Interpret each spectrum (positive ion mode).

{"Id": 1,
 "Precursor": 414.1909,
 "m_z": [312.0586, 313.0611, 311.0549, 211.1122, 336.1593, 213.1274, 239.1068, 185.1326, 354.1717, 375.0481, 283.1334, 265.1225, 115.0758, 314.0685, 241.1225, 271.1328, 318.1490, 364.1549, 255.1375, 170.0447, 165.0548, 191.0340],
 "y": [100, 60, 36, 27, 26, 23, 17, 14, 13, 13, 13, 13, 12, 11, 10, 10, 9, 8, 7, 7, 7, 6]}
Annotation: C23H28NO6+; most likely C23H27NO6 as [M+H]+. No structure assigned. RT 13.1 min.

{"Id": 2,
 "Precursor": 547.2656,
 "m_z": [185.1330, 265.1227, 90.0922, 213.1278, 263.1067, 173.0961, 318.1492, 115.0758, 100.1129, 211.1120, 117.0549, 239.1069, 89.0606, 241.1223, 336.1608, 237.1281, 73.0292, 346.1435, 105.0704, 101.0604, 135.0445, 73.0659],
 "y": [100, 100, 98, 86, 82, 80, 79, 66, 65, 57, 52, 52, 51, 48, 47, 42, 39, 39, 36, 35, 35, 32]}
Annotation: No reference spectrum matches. Candidate ion formulas, none certain: C28H39N2O9+ 0.21. Low-mass fragments fit 117.0549 C5H9O3+, 115.0758 C6H11O2+, 105.0704 C8H9+, 101.0604 C5H9O2+, 100.1129 C6H14N+, 90.0922 C4H12NO+, 89.0606 C4H9O2+, 73.0292 C3H5O2+. Commonly read as 89.0606 (polyethylene glycol unit), though other structures fit. RT 13.1 min.

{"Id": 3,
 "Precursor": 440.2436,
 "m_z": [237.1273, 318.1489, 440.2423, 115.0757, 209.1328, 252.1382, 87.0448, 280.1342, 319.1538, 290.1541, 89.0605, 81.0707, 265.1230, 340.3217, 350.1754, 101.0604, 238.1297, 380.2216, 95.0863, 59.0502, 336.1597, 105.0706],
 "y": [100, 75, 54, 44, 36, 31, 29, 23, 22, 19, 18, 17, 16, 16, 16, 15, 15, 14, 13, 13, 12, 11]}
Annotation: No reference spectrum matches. Candidate ion formulas, none certain: C26H34NO5+ 0.77. Assuming C26H34NO5+: assigned ions: 350.1754 C22H24NO3+, 336.1597 C21H22NO3+, 290.1541 C20H20NO+, 280.1342 C18H18NO2+, 265.1230 C18H17O2+, 252.1382 C17H18NO+, 237.1273 C17H17O+, 209.1328 C16H17+, 115.0757 C6H11O2+, 105.0706 C8H9+, 101.0604 C5H9O2+, 95.0863 C7H11+, 87.0448 C4H7O2+, 81.0707 C6H9+, 59.0502 C3H7O+. RT 13.1 min.

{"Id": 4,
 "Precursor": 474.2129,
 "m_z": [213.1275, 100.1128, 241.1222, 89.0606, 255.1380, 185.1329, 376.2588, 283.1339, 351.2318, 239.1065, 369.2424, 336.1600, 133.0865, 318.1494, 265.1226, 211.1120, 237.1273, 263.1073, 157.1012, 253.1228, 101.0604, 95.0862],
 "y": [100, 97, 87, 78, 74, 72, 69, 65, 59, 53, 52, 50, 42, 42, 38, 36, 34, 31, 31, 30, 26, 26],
 "assignment": ["C15H17O+", "C6H14N+", "C16H17O2+", "C4H9O2+", "C17H19O2+", "C14H17+", "", "C18H19O3+", "", "C16H15O2+", "", "C21H22NO3+", "C6H13O3+", "", "C18H17O2+", "C15H15O+", "C17H17O+", "C18H15O2+", "C12H13+", "C17H17O2+", "C5H9O2+", "C7H11+"]}
Annotation: C25H32NO8+; most likely C25H31NO8 as [M+H]+. No structure assigned. Confidence 0.86. RT 13.2 min.
Ranked candidates for C25H31NO8 [M+H]+: CC=C(C=C(C)C=C(C)C=CC=C(C)C(=O)C12OC1C(O)(CCOC(C)=O)NC2=O)C(=O)OC (in silico) (0.10); other (0.90)

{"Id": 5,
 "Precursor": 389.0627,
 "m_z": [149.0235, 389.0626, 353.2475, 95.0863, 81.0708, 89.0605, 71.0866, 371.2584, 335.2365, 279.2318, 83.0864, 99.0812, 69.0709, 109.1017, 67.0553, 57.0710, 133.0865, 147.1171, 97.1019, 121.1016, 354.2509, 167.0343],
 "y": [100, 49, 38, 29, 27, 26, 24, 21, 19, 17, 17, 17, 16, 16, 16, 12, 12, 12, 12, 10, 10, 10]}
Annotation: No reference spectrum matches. Formula: undetermined. Low-mass fragments fit 147.1171 C11H15+, 133.0865 C6H13O3+, 121.1016 C9H13+, 109.1017 C8H13+, 99.0812 C6H11O+, 97.1019 C7H13+, 95.0863 C7H11+, 89.0605 C4H9O2+, 83.0864 C6H11+, 81.0708 C6H9+, 69.0709 C5H9+. Commonly read as 89.0605 (polyethylene glycol unit), though other structures fit. RT 13.1 min.

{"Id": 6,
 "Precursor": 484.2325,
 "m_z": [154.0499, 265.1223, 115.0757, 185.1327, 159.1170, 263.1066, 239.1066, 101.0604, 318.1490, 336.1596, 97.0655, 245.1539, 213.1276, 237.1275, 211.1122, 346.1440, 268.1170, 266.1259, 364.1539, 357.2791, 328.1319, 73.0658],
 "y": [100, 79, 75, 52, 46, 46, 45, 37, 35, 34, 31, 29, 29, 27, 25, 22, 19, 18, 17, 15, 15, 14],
 "assignment": ["C7H8NO3+", "C18H17O2+", "C6H11O2+", "C14H17+", "C12H15+", "C18H15O2+", "C16H15O2+", "C5H9O2+", "C21H20NO2+", "C21H22NO3+", "C6H9O+", "C16H21O2+", "C15H17O+", "C17H17O+", "C15H15O+", "C19H22O6+•", "", "", "C19H24O7+•", "", "C19H20O5+•", "C4H9O+"]}
Annotation: Best ion formula, uncertain: C27H34NO7+. Confidence 0.77. RT 13.1 min.

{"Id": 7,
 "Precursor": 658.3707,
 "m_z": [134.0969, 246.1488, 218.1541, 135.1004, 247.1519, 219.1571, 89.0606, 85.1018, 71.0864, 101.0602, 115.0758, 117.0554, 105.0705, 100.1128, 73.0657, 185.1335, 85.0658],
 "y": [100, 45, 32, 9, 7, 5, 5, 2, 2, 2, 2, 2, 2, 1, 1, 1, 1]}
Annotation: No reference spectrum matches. Formula: undetermined. Low-mass fragments fit 134.0969 C9H12N+, 89.0606 C4H9O2+. RT 13.2 min.

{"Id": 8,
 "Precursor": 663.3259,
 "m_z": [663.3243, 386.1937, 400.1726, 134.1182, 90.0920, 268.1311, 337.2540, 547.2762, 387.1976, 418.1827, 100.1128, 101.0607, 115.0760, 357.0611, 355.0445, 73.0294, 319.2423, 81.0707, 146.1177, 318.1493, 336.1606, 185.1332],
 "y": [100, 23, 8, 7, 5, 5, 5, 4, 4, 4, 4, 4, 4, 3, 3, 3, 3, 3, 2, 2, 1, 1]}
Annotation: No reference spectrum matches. Formula: undetermined. Low-mass fragments fit 134.1182 C6H16NO2+, 115.0760 C6H11O2+, 101.0607 C5H9O2+, 100.1128 C6H14N+, 90.0920 C4H12NO+, 81.0707 C6H9+, 73.0294 C3H5O2+. RT 13.2 min.

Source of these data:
Organism: Fusarium fujikuroi
MS platform: Q Exactive
Sample metadata: treatment: conditioned medium of R. solanacearum ΔrmyA mutant (no ralsolamycin); material: culture extract; medium: low-nitrogen ICI medium (6 mM NH4NO3)
Project: Fusarium
